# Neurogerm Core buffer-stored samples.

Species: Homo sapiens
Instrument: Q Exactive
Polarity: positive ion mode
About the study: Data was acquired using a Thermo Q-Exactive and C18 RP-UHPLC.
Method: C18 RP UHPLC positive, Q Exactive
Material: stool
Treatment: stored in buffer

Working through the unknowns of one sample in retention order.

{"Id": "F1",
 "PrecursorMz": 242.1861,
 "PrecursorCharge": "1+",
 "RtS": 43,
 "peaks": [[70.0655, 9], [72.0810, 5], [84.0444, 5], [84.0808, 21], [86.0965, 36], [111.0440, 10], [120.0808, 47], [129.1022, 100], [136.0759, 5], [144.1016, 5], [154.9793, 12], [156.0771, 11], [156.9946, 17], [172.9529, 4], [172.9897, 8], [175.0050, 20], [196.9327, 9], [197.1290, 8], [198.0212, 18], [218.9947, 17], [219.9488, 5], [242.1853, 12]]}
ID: Ion formula probably C12H24N3O2+. Likely class: Carboxylic acids and derivatives. Estimated probability 0.80.
Peak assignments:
- 70.0655 = C4H8N+
- 72.0810 = C4H10N+
- 84.0444 = C4H6NO+
- 84.0808 = C5H10N+
- 86.0965 = C5H12N+
- 111.0440 = C6H7O2+
- 120.0808 = C8H10N+
- 129.1022 = C6H13N2O+
- 144.1016 = C7H14NO2+ loss of C5H10N2
- 156.0771 = C6H10N3O2+ loss of C6H14
- 197.1290 = C10H17N2O2+ loss of C2H7N
- 242.1853 = C12H24N3O2+ precursor

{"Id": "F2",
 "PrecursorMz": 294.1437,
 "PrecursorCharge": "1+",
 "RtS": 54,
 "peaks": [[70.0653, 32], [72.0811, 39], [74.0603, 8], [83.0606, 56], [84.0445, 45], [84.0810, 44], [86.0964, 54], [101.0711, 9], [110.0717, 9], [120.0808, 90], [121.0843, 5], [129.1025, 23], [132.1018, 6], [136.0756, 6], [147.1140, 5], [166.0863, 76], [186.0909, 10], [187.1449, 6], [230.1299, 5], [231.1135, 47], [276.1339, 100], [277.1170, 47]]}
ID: Tentatively Gln-Phe, NC(=O)CCC(N)C(=O)NC(Cc1ccccc1)C(=O)O or a related isomer (C14H19N3O4, [M+H]+). Estimated probability 0.67.
Peak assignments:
- 70.0653 = C4H8N+
- 72.0811 = C4H10N+
- 74.0603 = C3H8NO+
- 83.0606 = C4H7N2+
- 84.0445 = C4H6NO+
- 84.0810 = C5H10N+
- 86.0964 = C5H12N+
- 101.0711 = C4H9N2O+
- 110.0717 = C5H8N3+
- 120.0808 = C8H10N+
- 129.1025 = C6H13N2O+
- 132.1018 = C6H14NO2+
- 136.0756 = C8H10NO+
- 166.0863 = C9H12NO2+
- 186.0909 = C12H12NO+
- 230.1299 = C13H16N3O+ loss of CH2O2 + H2O
- 231.1135 = C13H15N2O2+ loss of CH5NO2
- 276.1339 = C14H18N3O3+ loss of H2O
- 277.1170 = C14H17N2O4+ loss of NH3
Ranked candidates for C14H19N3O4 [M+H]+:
- Gln-Phe, NC(=O)CCC(N)C(=O)NC(Cc1ccccc1)C(=O)O, p=0.67
- none of these, p=0.33

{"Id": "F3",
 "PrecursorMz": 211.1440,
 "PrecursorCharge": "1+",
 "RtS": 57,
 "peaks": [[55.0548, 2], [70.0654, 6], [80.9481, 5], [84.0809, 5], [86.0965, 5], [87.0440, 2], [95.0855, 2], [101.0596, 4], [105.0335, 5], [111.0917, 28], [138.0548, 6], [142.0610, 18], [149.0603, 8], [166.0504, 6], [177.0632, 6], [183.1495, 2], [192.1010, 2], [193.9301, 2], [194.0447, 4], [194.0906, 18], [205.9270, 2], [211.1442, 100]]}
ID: C11H19N2O2+; most likely C11H18N2O2 as [M+H]+. No structure assigned.

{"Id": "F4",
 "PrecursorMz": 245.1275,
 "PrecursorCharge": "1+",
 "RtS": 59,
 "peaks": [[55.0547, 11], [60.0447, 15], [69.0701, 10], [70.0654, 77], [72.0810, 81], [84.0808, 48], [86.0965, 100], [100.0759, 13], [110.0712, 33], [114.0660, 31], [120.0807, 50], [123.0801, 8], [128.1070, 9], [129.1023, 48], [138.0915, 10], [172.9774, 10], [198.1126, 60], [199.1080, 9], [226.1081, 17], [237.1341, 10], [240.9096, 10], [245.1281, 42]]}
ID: Ion formula probably C14H17N2O2+. Estimated probability 0.76.
Peak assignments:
- 55.0547 = C4H7+
- 60.0447 = C2H6NO+
- 69.0701 = C5H9+
- 70.0654 = C4H8N+
- 72.0810 = C4H10N+
- 84.0808 = C5H10N+
- 86.0965 = C5H12N+
- 100.0759 = C5H10NO+
- 120.0807 = C8H10N+
- 123.0801 = C8H11O+
- 129.1023 = C6H13N2O+
- 138.0915 = C8H12NO+
- 245.1281 = C14H17N2O2+ precursor

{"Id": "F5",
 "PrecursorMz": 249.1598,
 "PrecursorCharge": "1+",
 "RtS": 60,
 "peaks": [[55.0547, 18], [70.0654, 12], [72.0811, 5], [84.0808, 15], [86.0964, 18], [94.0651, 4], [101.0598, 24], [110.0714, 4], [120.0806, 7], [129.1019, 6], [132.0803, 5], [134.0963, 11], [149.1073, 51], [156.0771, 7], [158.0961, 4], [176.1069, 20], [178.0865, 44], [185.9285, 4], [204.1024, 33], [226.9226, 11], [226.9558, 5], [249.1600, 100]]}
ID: Ion formula probably C14H21N2O2+. Estimated probability 0.59.
Peak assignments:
- 55.0547 = C4H7+
- 70.0654 = C4H8N+
- 72.0811 = C4H10N+
- 84.0808 = C5H10N+
- 86.0964 = C5H12N+
- 94.0651 = C6H8N+
- 101.0598 = C5H9O2+
- 120.0806 = C8H10N+
- 129.1019 = C6H13N2O+
- 132.0803 = C9H10N+
- 134.0963 = C9H12N+
- 149.1073 = C9H13N2+
- 158.0961 = C11H12N+ loss of C3H9NO2
- 176.1069 = C11H14NO+ loss of C3H7NO
- 178.0865 = C10H12NO2+ loss of C4H9N
- 204.1024 = C12H14NO2+ loss of C2H7N
- 249.1600 = C14H21N2O2+ precursor

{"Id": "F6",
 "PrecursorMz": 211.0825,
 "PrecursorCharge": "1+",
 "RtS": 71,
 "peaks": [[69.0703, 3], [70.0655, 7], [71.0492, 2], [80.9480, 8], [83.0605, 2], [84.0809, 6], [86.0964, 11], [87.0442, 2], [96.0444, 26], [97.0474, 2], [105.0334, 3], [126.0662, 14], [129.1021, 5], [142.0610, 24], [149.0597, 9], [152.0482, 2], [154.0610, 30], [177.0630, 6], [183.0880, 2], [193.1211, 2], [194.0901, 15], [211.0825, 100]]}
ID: Tentatively 1,3,7-trimethyluric acid, Cn1c(=O)c2c(nc(O)n2C)n(C)c1=O (C8H10N4O3, [M+H]+). Estimated probability 0.58.
Peak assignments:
- 69.0703 = C5H9+
- 70.0655 = C4H8N+
- 71.0492 = C4H7O+
- 83.0605 = C4H7N2+
- 84.0809 = C5H10N+
- 87.0442 = C4H7O2+
- 96.0444 = C5H6NO+
- 126.0662 = C5H8N3O+ loss of C3H3NO2
- 142.0610 = C5H8N3O2+ loss of C3H3NO
- 154.0610 = C6H8N3O2+ loss of C2H3NO
- 183.0880 = C7H11N4O2+ loss of CO
- 211.0825 = C8H11N4O3+ precursor
Ranked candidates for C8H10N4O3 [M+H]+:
- 1,3,7-trimethyluric acid, Cn1c(=O)c2c(nc(O)n2C)n(C)c1=O, p=0.58
- 1,3,9-trimethyluric acid, Cn1c(=O)c2[nH]c(=O)n(C)c2n(C)c1=O, p=0.13
- 1,7,9-trimethyl-3H-purine-2,6,8-trione, Cn1c(=O)[nH]c2c(c1=O)n(C)c(=O)n2C, p=0.06
- none of these, p=0.23

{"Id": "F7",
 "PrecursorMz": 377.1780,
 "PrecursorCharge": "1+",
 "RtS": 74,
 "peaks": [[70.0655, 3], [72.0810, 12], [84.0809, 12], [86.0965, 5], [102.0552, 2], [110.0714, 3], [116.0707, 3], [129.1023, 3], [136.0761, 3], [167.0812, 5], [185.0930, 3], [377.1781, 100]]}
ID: Small ions: 136.0761 C8H10NO+, 129.1023 C6H13N2O+, 116.0707 C5H10NO2+, 102.0552 C4H8NO2+, 86.0965 C5H12N+, 84.0809 C5H10N+, 72.0810 C4H10N+, 70.0655 C4H8N+. Often a marker: 136.0761 (tyrosine immonium), 86.0965 (leucine or isoleucine immonium), 84.0809 (lysine or pipecolate immonium); isomers are possible. Formula: undetermined. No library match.

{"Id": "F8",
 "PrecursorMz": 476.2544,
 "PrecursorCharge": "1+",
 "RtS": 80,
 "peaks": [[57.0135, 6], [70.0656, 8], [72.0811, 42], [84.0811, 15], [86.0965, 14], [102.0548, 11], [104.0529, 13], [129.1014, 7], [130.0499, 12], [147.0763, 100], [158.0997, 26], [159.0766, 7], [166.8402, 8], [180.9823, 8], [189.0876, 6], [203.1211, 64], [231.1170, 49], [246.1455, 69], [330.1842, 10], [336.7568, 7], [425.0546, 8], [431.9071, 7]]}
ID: Ion formula probably C20H38N5O6S+. Estimated probability 0.51.
Peak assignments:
- 70.0656 = C4H8N+
- 72.0811 = C4H10N+
- 84.0811 = C5H10N+
- 86.0965 = C5H12N+
- 102.0548 = C4H8NO2+
- 104.0529 = C4H10NS+
- 129.1014 = C6H13N2O+
- 130.0499 = C5H8NO3+
- 147.0763 = C5H11N2O3+
- 158.0997 = C8H16NS+
- 159.0766 = C6H11N2O3+
- 189.0876 = C7H13N2O4+
- 203.1211 = C9H19N2OS+
- 246.1455 = C10H20N3O4+
- 330.1842 = C15H28N3O3S+

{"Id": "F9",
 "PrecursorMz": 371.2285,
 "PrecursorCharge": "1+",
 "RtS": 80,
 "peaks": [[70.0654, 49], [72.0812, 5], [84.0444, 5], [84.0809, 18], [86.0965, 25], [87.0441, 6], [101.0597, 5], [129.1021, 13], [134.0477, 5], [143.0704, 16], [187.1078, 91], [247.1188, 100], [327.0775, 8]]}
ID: C17H31N4O5+; most likely C17H30N4O5 as [M+H]+. No structure assigned. Estimated probability 0.90.
Peak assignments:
- 70.0654 = C4H8N+
- 72.0812 = C4H10N+
- 84.0444 = C4H6NO+
- 84.0809 = C5H10N+
- 86.0965 = C5H12N+
- 87.0441 = C4H7O2+
- 101.0597 = C5H9O2+
- 129.1021 = C6H13N2O+
- 143.0704 = C7H11O3+
- 187.1078 = C8H15N2O3+

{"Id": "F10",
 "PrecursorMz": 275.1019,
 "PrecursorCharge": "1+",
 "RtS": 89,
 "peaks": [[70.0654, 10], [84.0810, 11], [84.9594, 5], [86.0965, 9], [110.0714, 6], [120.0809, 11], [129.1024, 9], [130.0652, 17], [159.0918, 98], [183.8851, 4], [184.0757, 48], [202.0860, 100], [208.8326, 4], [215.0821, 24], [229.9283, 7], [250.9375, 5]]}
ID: Mass differences fit C2H4O2 to 215.0821. Formula candidates: C14H15N2O4+ (79% of fragment height). Top candidate: [M+H]+ of C14H14N2O4. If C14H15N2O4+: fragment formulas: 215.0821 C12H11N2O2+, 202.0860 C12H12NO2+, 184.0757 C12H10NO+, 159.0918 C10H11N2+, 130.0652 C9H8N+, 120.0809 C8H10N+, 84.0810 C5H10N+, 70.0654 C4H8N+. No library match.

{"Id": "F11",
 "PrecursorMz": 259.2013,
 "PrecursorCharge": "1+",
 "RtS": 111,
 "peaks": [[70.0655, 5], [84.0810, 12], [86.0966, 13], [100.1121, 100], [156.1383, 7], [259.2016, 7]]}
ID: C13H27N2O3+; most likely C13H26N2O3 as [M+H]+. No structure assigned. Likely class: Carboxylic acids and derivatives. Estimated probability 0.88.
Peak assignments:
- 70.0655 = C4H8N+
- 84.0810 = C5H10N+
- 86.0966 = C5H12N+
- 100.1121 = C6H14N+
- 156.1383 = C9H18NO+
- 259.2016 = C13H27N2O3+ precursor

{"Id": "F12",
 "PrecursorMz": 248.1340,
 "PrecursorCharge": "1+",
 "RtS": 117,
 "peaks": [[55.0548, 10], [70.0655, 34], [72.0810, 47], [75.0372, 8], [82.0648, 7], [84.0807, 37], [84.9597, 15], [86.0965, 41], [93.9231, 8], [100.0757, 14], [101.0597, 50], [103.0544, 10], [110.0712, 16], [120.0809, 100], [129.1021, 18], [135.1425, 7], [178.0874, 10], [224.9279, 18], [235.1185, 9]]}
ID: Small ions: 110.0712 C5H8N3+. Often a marker: 110.0712 (histidine immonium); isomers are possible. Formula candidates: C8H18N5O4+ (74% of fragment height). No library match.

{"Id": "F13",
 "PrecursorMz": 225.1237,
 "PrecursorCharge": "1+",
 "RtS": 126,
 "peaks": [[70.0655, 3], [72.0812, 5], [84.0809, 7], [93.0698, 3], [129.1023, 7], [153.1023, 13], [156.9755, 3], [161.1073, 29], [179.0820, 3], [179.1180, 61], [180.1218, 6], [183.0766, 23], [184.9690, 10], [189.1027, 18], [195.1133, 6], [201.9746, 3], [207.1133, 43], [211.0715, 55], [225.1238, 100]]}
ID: C11H17N2O3+; most likely C11H16N2O3 as [M+H]+. No structure assigned. Estimated probability 0.78.
Peak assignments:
- 70.0655 = C4H8N+
- 72.0812 = C4H10N+
- 84.0809 = C5H10N+
- 93.0698 = C7H9+
- 129.1023 = C6H13N2O+ loss of C5H4O2
- 153.1023 = C8H13N2O+ loss of C3H4O2
- 161.1073 = C10H13N2+ loss of CH2O2 + H2O
- 179.0820 = C9H11N2O2+ loss of C2H6O
- 179.1180 = C10H15N2O+ loss of CH2O2
- 183.0766 = C8H11N2O3+ loss of C3H6
- 189.1027 = C11H13N2O+ loss of 2 H2O
- 195.1133 = C10H15N2O2+ loss of CH2O
- 207.1133 = C11H15N2O2+ loss of H2O
- 225.1238 = C11H17N2O3+ precursor

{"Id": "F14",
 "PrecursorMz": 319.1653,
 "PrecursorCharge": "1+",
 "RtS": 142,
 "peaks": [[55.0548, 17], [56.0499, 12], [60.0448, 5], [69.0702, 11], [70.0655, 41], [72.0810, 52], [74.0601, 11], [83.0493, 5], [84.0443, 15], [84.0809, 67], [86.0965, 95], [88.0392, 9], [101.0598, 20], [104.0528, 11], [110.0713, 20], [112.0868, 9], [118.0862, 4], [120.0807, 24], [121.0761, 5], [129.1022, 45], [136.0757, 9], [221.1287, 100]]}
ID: Formula candidates: C17H23N2O4+ (89% of fragment height). If C17H23N2O4+: fragments: 221.1287 C12H17N2O2+, 136.0757 C8H10NO+, 129.1022 C6H13N2O+, 121.0761 C7H9N2+, 120.0807 C8H10N+, 118.0862 C5H12NO2+, 101.0598 C5H9O2+, 88.0392 C3H6NO2+, 86.0965 C5H12N+, 84.0809 C5H10N+, 84.0443 C4H6NO+, 83.0493 C5H7O+, 74.0601 C3H8NO+, 72.0810 C4H10N+, 70.0655 C4H8N+, 69.0702 C5H9+, 60.0448 C2H6NO+, 56.0499 C3H6N+, 55.0548 C4H7+. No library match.

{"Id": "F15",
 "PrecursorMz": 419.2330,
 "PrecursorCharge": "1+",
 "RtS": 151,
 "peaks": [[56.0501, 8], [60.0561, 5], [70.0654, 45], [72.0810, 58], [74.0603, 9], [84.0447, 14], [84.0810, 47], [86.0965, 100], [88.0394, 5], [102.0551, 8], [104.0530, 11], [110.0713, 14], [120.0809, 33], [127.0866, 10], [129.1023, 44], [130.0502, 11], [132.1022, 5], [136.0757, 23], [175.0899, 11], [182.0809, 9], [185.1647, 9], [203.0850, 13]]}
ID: Small ions: 136.0757 C8H10NO+, 130.0502 C5H8NO3+, 129.1023 C6H13N2O+, 127.0866 C6H11N2O+, 120.0809 C8H10N+, 110.0713 C5H8N3+, 102.0551 C4H8NO2+, 86.0965 C5H12N+, 84.0810 C5H10N+, 84.0447 C4H6NO+, 74.0603 C3H8NO+, 72.0810 C4H10N+, 70.0654 C4H8N+, 56.0501 C3H6N+. Often a marker: 136.0757 (tyrosine immonium), 120.0809 (phenylalanine immonium), 86.0965 (leucine or isoleucine immonium); isomers are possible. Formula candidates: C26H31N2O3+ (86% of fragment height). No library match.

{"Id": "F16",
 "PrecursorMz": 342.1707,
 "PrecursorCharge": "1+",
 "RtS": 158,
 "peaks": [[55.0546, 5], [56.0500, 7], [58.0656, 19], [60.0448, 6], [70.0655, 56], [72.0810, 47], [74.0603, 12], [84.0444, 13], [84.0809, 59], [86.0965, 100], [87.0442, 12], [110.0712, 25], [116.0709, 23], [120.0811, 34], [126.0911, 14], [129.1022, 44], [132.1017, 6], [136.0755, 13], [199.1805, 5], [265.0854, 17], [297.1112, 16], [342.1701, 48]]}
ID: C20H24NO4+; most likely C20H24NO4 as [M]+. No structure assigned. A better scan would help confirm this. Estimated probability 0.79.
Peak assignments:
- 55.0546 = C4H7+
- 56.0500 = C3H6N+
- 58.0656 = C3H8N+
- 60.0448 = C2H6NO+
- 70.0655 = C4H8N+
- 72.0810 = C4H10N+
- 74.0603 = C3H8NO+
- 84.0444 = C4H6NO+
- 84.0809 = C5H10N+
- 86.0965 = C5H12N+
- 87.0442 = C4H7O2+
- 116.0709 = C5H10NO2+
- 120.0811 = C8H10N+
- 126.0911 = C7H12NO+
- 132.1017 = C6H14NO2+
- 136.0755 = C8H10NO+
- 265.0854 = C17H13O3+ loss of C3H11NO
- 297.1112 = C18H17O4+ loss of C2H7N
- 342.1701 = C20H24NO4+ precursor
Ranked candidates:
- Magnoflorine, COc1cc2c3c(c1[O-])-c1c(ccc(OC)c1O)CC3[N+](C)(C)CC2 as [M]+, p=0.10
- COc1cc2c(cc1O)CC1c3c(cc(O)c(OC)c3-2)CC[N+]1(C)C as [M]+, p=0.06
- CCN1CCc2cc(OC)c(O)c3c2C1Cc1cc(O)c(OC)cc1-3 as [M+H]+, p=0.05
- COc1ccc2c(c1O)-c1c(OC)c(O)cc3c1C(C2)[N+](C)(C)CC3 as [M]+, p=0.04
- COc1cc2c3c(c1O)-c1c(ccc(O)c1OC)CC3[N+](C)(C)CC2 as [M]+, p=0.04
- none of these, p=0.71

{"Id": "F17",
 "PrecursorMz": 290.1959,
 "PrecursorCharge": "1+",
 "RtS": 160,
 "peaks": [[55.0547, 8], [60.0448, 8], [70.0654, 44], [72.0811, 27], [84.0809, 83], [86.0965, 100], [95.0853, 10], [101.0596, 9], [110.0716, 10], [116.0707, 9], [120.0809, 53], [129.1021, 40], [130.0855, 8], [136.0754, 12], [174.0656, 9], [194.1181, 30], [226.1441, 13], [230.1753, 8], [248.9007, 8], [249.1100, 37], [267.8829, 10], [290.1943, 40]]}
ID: C14H28NO5+; most likely C14H27NO5 as [M+H]+. No structure assigned. A better scan would help confirm this. Estimated probability 0.85.
Peak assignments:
- 55.0547 = C4H7+
- 60.0448 = C2H6NO+
- 70.0654 = C4H8N+
- 72.0811 = C4H10N+
- 84.0809 = C5H10N+
- 86.0965 = C5H12N+
- 95.0853 = C7H11+
- 101.0596 = C5H9O2+
- 116.0707 = C5H10NO2+
- 120.0809 = C8H10N+
- 130.0855 = C6H12NO2+
- 136.0754 = C8H10NO+
- 194.1181 = C11H16NO2+ loss of C3H12O3
- 226.1441 = C12H20NO3+ loss of C2H8O2
- 230.1753 = C12H24NO3+ loss of C2H4O2
- 290.1943 = C14H28NO5+ precursor

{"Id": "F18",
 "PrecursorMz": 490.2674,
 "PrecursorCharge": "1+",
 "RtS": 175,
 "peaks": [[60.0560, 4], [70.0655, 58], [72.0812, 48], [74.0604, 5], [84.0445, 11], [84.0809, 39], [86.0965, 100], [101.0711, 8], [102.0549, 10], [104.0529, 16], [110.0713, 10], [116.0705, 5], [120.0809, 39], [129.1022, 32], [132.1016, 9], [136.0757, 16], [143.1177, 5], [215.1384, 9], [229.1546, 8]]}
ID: Small ions: 136.0757 C8H10NO+, 129.1022 C6H13N2O+, 120.0809 C8H10N+, 110.0713 C5H8N3+, 102.0549 C4H8NO2+, 101.0711 C4H9N2O+, 86.0965 C5H12N+, 84.0809 C5H10N+, 84.0445 C4H6NO+, 72.0812 C4H10N+, 70.0655 C4H8N+. Often a marker: 136.0757 (tyrosine immonium), 120.0809 (phenylalanine immonium), 86.0965 (leucine or isoleucine immonium); isomers are possible. Formula: undetermined. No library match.

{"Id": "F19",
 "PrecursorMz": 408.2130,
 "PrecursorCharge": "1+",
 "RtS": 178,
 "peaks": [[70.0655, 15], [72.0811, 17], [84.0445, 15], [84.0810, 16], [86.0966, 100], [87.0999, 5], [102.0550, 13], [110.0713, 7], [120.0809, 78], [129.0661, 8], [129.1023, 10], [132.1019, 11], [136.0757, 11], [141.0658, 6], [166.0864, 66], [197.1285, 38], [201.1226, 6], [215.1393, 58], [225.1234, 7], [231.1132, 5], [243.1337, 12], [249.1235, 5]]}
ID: Tentatively Glu-Ile-Phe, CCC(C)C(NC(=O)C(N)CCC(=O)O)C(=O)NC(Cc1ccccc1)C(=O)O or a related isomer (C20H29N3O6, [M+H]+). Likely class: Polypeptides. Estimated probability 0.53.
Peak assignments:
- 70.0655 = C4H8N+
- 72.0811 = C4H10N+
- 84.0445 = C4H6NO+
- 84.0810 = C5H10N+
- 86.0966 = C5H12N+
- 102.0550 = C4H8NO2+
- 110.0713 = C5H8N3+
- 120.0809 = C8H10N+
- 129.0661 = C5H9N2O2+
- 129.1023 = C6H13N2O+
- 132.1019 = C6H14NO2+
- 136.0757 = C8H10NO+
- 141.0658 = C6H9N2O2+
- 166.0864 = C9H12NO2+
- 197.1285 = C10H17N2O2+
- 201.1226 = C9H17N2O3+
- 215.1393 = C10H19N2O3+
- 225.1234 = C11H17N2O3+
- 231.1132 = C13H15N2O2+
- 243.1337 = C11H19N2O4+
- 249.1235 = C13H17N2O3+
Ranked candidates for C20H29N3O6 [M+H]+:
- Glu-Leu-Phe, CC(C)CC(NC(=O)C(N)CCC(=O)O)C(=O)NC(Cc1ccccc1)C(=O)O, p=0.30
- Glu-Ile-Phe, CCC(C)C(NC(=O)C(N)CCC(=O)O)C(=O)NC(Cc1ccccc1)C(=O)O, p=0.28
- none of these, p=0.42

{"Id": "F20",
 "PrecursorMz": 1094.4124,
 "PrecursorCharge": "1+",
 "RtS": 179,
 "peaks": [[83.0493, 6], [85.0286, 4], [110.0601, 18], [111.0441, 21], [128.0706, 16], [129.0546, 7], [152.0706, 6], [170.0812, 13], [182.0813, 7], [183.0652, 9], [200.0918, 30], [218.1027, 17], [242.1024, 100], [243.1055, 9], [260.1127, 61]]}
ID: Small ions: 170.0812 C8H12NO3+, 152.0706 C8H10NO2+, 129.0546 C6H9O3+, 128.0706 C6H10NO2+, 111.0441 C6H7O2+, 110.0601 C6H8NO+, 83.0493 C5H7O+. Formula: undetermined. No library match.

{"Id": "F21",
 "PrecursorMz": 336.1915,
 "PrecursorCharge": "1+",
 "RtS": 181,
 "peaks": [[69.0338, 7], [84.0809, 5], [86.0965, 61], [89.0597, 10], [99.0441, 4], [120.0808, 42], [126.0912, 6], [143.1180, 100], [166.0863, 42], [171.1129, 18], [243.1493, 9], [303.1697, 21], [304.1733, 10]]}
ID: Tentatively Gly-Leu-Phe, CC(C)CC(NC(=O)CN)C(=O)NC(Cc1ccccc1)C(=O)O or a related isomer (C17H25N3O4, [M+H]+). Estimated probability 0.51.
Peak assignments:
- 69.0338 = C4H5O+
- 84.0809 = C5H10N+
- 86.0965 = C5H12N+
- 99.0441 = C5H7O2+
- 120.0808 = C8H10N+
- 126.0912 = C7H12NO+
- 143.1180 = C7H15N2O+
- 166.0863 = C9H12NO2+
- 171.1129 = C8H15N2O2+
- 243.1493 = C15H19N2O+ loss of C2H7NO3
Ranked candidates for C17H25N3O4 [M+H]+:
- Gly-Leu-Phe, CC(C)CC(NC(=O)CN)C(=O)NC(Cc1ccccc1)C(=O)O, p=0.29
- Gly-Ile-Phe, CCC(C)C(NC(=O)CN)C(=O)NC(Cc1ccccc1)C(=O)O, p=0.03
- none of these, p=0.68

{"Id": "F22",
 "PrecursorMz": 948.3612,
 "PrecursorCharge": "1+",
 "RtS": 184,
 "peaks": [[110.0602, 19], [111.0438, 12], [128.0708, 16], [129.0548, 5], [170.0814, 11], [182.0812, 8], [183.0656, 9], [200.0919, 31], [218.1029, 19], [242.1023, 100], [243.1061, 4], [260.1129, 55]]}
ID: Small ions: 170.0814 C8H12NO3+, 128.0708 C6H10NO2+, 110.0602 C6H8NO+. Formula: undetermined. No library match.
